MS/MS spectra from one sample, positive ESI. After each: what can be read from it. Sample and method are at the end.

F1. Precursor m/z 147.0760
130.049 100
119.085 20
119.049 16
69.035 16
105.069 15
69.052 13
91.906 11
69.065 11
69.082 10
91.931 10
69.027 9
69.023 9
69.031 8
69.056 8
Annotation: [M+H]+ of C5H10N2O3; a weak lead is Glutamine, NC(=O)CCC(N)C(=O)O or something close to it. Eluted at 6.1 min.

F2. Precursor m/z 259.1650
242.138 100 C12H20NO4+
130.049 75 C5H8NO3+
129.065 65 C5H9N2O2+
241.154 36 C12H21N2O3+
147.076 29 C5H11N2O3+
191.772 6
69.040 6
69.043 5
69.072 5
69.060 5
69.052 5
191.906 5
91.935 5
83.060 5 C4H7N2+
Annotation: Likely Gln-C7:0, CCCCCCC(=O)NC(CCC(N)=O)C(=O)O or a close isomer (C12H22N2O4, [M+H]+). Eluted at 6.2 min.
Candidates for C12H22N2O4 [M+H]+, with the chance of each: Gln-C7:0, CCCCCCC(=O)NC(CCC(N)=O)C(=O)O: 48%; something else: 52%

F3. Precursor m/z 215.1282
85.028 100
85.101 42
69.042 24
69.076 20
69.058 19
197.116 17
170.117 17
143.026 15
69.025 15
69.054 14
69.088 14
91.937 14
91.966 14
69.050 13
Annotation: Tentative composition C11H19O4+. Possibly formed in the source. Much of the strong signal is not assigned to this ion. Eluted at 6.3 min.

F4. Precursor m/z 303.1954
257.189 100 C18H25O+
285.184 83 C19H25O2+
257.101 14
239.179 11 C18H23+
285.095 10
285.124 9
227.143 6 C16H19O+
91.938 4
91.926 4
191.805 4
191.920 3
245.153 3
91.969 3
91.912 3
Annotation: Tentative composition C19H27O3+. This spectrum alone may not be enough to confirm it. Eluted at 6.4 min.
Candidates for C19H26O3 [M+H]+, with the chance of each: CC1(C(=O)O)CCCC2(C)C3=CCC4CC3(CCC12)CC4=O: 16%; Allethrin, C=CCC1=C(C)C(OC(=O)C2C(C=C(C)C)C2(C)C)CC1=O: 7%; something else: 77%

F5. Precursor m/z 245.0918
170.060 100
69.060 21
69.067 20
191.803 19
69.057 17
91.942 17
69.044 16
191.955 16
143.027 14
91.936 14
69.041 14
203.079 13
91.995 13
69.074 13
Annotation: Likely formula C13H12N2O3 ([M+H]+, ion C13H13N2O3+). Much of the strong signal is not assigned to this ion. Eluted at 6.4 min.

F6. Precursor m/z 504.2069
293.138 100 C16H21O5+
197.080 15 C10H13O4+
467.139 14
191.844 10
343.205 9
191.958 8
262.766 7
143.033 6
317.115 6
191.905 6
192.035 6
191.804 6
307.679 5
191.884 5
Annotation: Tentative composition C22H34NO12+. Eluted at 6.4 min.

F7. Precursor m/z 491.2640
315.231 100 C21H31O2+
297.221 54 C21H29O+
467.143 17
473.254 15 C27H37O7+
279.211 14 C21H27+
191.825 12
262.768 10
143.030 10
343.207 9
317.223 8
474.901 8
191.981 7
192.039 7
192.000 7
Annotation: Tentative composition C27H39O8+. A better scan would help confirm this. Eluted at 6.5 min.

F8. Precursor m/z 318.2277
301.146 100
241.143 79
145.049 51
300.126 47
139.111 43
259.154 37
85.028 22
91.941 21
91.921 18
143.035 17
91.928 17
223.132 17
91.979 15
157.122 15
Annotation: Tentative composition C16H32NO5+. A better scan would help confirm this. Much of the strong signal is not assigned to this ion. Eluted at 6.5 min.

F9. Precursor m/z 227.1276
85.028 100 C4H5O2+
209.117 24 C12H17O3+
125.096 14 C8H13O+
97.101 12 C7H13+
69.065 5
143.106 5 C8H15O2+
191.106 4
69.055 4
209.048 3
69.041 3
69.052 3
69.088 3
69.084 3
91.932 3
Annotation: Likely formula C12H18O4 ([M+H]+, ion C12H19O4+). Eluted at 6.6 min.

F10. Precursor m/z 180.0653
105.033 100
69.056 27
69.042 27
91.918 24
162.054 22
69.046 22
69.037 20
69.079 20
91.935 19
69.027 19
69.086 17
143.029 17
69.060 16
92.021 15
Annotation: [M+H]+ of C9H9NO3; a weak lead is Hippuric acid, O=C(O)CNC(=O)c1ccccc1 or something close to it. Much of the strong signal is not assigned to this ion. Eluted at 6.7 min.

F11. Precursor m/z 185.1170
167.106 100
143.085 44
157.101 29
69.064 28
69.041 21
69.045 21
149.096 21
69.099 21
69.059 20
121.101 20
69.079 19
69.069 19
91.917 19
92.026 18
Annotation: Likely formula C10H16O3 ([M+H]+, ion C10H17O3+). Much of the strong signal is not assigned to this ion. Eluted at 6.8 min.

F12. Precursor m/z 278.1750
86.096 100 C5H12N+
260.164 26 C16H22NO2+
193.085 19 C11H13O3+
69.058 12
69.048 11
69.078 9
69.046 9
91.923 8
69.029 8
69.040 7
191.850 7
91.938 7
69.082 7
168.139 6 C10H18NO+
Annotation: Likely formula C16H23NO3 ([M+H]+, ion C16H24NO3+). Eluted at 6.9 min.

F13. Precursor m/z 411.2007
235.169 100 C15H23O2+
217.158 42 C15H21O+
147.117 22 C11H15+
191.816 18
189.164 17 C14H21+
343.206 17
235.130 17
191.887 16
191.788 14
393.191 14 C21H29O7+
191.775 13
159.116 13 C12H15+
191.862 12
192.002 12
Annotation: Likely formula C21H30O8 ([M+H]+, ion C21H31O8+). Eluted at 6.9 min.
Candidates for C21H30O8 [M+H]+, with the chance of each: AR-1C4972, CC1CCC2C(C(=O)OC3OC(C(=O)O)C(O)C(O)C3O)=CC3CC(C)(C)CC132: 20%; something else: 80%

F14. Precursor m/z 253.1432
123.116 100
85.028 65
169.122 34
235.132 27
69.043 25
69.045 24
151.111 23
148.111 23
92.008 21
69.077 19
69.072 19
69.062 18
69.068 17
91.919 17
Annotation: The ion is C14H21O4+. Much of the strong signal is not assigned to this ion. Eluted at 6.9 min.

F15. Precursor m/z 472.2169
279.159 100 C16H23O4+
261.148 25 C16H21O3+
165.090 23 C10H13O2+
341.424 8
467.139 5
191.768 4
191.795 3
191.864 3
191.997 2
143.032 2
191.813 2
191.970 2
262.765 2
317.275 2
Annotation: Likely formula C22H30O10 ([M+NH4]+, ion C22H34NO10+). A better scan would help confirm this. Eluted at 7.0 min.
Candidates for C22H30O10 [M+NH4]+, with the chance of each: alpha-CEHC glucuronide, Cc1c(C)c2c(c(C)c1OC1OC(C(=O)O)C(O)C(O)C1O)CCC(C)(CCC(=O)O)O2: 11%; something else: 89%

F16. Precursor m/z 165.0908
137.096 100 C9H13O+
147.116 94
147.080 57 C10H11O+
119.085 53 C9H11+
95.085 18 C7H11+
109.101 17 C8H13+
69.059 17
105.070 15 C8H9+
69.078 15
69.064 14
121.101 14 C9H13+
69.045 12
69.048 12
137.060 11 C8H9O2+
Annotation: Likely formula C10H12O2 ([M+H]+, ion C10H13O2+). Eluted at 7.0 min.
Candidates for C10H12O2 [M+H]+, with the chance of each: Duroquinone, CC1=C(C)C(=O)C(C)=C(C)C1=O: 24%; 5,6-dimethyl-4,7-dihydro-3H-2-benzofuran-1-one, CC1=C(C)CC2=C(COC2=O)C1: 4%; something else: 72%

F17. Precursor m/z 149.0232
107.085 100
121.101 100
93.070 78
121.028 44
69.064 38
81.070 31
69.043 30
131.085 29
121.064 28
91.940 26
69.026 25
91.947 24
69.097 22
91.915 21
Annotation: Tentative composition C8H5O3+. Possibly formed in the source. Much of the strong signal is not assigned to this ion. Eluted at 7.0 min.

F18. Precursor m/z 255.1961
237.184 100 C15H25O2+
219.174 31 C15H23O+
149.132 19 C11H17+
237.148 8
69.056 5
69.034 5 C4H5O+
69.071 4
69.038 4
191.003 4
190.989 4
143.030 4
69.049 3
91.937 3
91.901 3
Annotation: Tentative composition C15H27O3+. Eluted at 7.1 min.

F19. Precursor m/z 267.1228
249.112 100 C14H17O4+
231.101 12 C14H15O3+
69.040 11
221.118 10 C13H17O3+
69.050 10
91.912 9
211.059 9 C10H11O5+
69.074 9
249.183 8
149.095 8 C10H13O+
191.819 7
69.037 7
203.105 7 C13H15O2+
69.022 7
Annotation: Likely formula C14H18O5 ([M+H]+, ion C14H19O5+). Eluted at 7.1 min.

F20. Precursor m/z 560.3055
384.274 100 C21H38NO5+
467.143 14
191.834 7
343.208 7
143.031 7
307.674 6
191.797 6
262.770 6
191.949 6
192.008 5
191.884 5
192.027 5
191.868 5
191.900 5
Annotation: Tentative composition C27H46NO11+. Eluted at 7.2 min.

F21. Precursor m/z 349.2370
331.226 100 C21H31O3+
301.216 54 C20H29O2+
319.226 50 C20H31O3+
313.215 32 C21H29O2+
295.204 14 C21H27O+
91.914 7
91.961 6
271.205 6 C19H27O+
191.771 6
91.887 5
191.909 5
191.819 5
343.212 4
91.926 4
Annotation: Likely formula C21H32O4 ([M+H]+, ion C21H33O4+). Eluted at 7.2 min.
Candidates for C21H32O4 [M+H]+, with the chance of each: Alfadolone, CC12CC(=O)C3C(CCC4CC(O)CCC43C)C1CCC2C(=O)CO: 30%; CC(=O)C1(O)CCC2C3CCC4CC(O)CCC4(C)C3C(=O)CC21C: 26%; 5beta-dihydrocorticosterone, CC12CC(O)C3C(CCC4CC(=O)CCC43C)C1CCC2C(=O)CO: 13%; something else: 31%

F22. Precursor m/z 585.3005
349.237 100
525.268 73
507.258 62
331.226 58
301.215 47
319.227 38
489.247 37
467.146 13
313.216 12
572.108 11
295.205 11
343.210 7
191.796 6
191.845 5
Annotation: Ranked ion formulas (unconfirmed): C28H45N2O11+, score 0.24. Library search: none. Eluted at 7.2 min.

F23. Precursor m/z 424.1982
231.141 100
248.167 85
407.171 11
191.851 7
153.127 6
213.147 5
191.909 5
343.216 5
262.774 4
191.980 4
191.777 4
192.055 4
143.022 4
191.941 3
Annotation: Losses from the precursor: NH3 to 407.171. Formula: undetermined. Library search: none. Eluted at 7.2 min.

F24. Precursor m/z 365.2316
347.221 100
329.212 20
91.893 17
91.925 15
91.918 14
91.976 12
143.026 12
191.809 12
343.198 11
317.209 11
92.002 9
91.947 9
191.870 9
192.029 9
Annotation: [M+H]+ of C21H32O5; best candidate, uncertain: Tetrahydrocortisone, CC12CCC(O)CC1CCC1C2C(=O)CC2(C)C1CCC2(O)C(=O)CO. Eluted at 7.3 min.

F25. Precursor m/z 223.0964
181.085 100 C10H13O3+
205.085 55 C12H13O3+
163.075 41 C10H11O2+
177.091 31 C11H13O2+
149.023 30 C8H5O3+
205.159 25
69.035 11
69.049 10
91.932 9
69.029 9
91.906 9
69.056 9
69.053 9
69.060 9
Annotation: Likely formula C12H14O4 ([M+H]+, ion C12H15O4+). Eluted at 7.4 min.

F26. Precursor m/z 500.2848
465.247 100 C25H37O8+
447.237 59 C25H35O7+
429.226 54 C25H33O6+
271.205 50 C19H27O+
341.425 47
467.127 29
191.774 21
253.195 21 C19H25+
191.780 21
343.195 17 C14H31O9+
191.847 17
191.904 15
262.762 14
143.035 13
Annotation: Tentative composition C25H42NO9+. Eluted at 7.4 min.

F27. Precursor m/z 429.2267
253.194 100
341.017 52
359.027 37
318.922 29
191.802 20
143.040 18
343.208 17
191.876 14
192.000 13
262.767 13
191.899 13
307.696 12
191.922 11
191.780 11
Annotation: Tentative composition C25H33O6+. Much of the strong signal is not assigned to this ion. Eluted at 7.5 min.

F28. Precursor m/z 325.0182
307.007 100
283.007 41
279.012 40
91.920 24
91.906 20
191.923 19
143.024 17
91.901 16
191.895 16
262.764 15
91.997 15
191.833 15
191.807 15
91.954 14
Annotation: Likely formula C13H13BrN2O3 ([M+H]+, ion C13H14BrN2O3+). Much of the strong signal is not assigned to this ion. Eluted at 7.6 min.

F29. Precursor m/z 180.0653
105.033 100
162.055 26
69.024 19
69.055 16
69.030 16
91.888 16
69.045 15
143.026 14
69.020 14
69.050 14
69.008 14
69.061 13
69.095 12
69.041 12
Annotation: [M+H]+ of C9H9NO3; a weak lead is Hippuric acid, O=C(O)CNC(=O)c1ccccc1 or something close to it. Much of the strong signal is not assigned to this ion. Eluted at 7.6 min.

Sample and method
Organism: Homo sapiens
Acquired on: LTQ Orbitrap
This injection: treatment: bilberry (Vaccinium myrtillus) supplement; time: 0 min; method: positive ionization, DDA, LTQ Orbitrap; material: urine
Project: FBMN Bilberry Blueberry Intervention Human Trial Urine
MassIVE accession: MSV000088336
